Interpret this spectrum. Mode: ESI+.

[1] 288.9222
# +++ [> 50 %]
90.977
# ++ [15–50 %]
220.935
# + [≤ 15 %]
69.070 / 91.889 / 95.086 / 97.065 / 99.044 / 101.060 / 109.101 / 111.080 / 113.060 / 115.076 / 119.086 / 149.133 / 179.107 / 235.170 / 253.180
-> Reads as inorganic or metal-containing ion. A better scan would help confirm this. RT = 3.9 min

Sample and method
Run details: blank injection
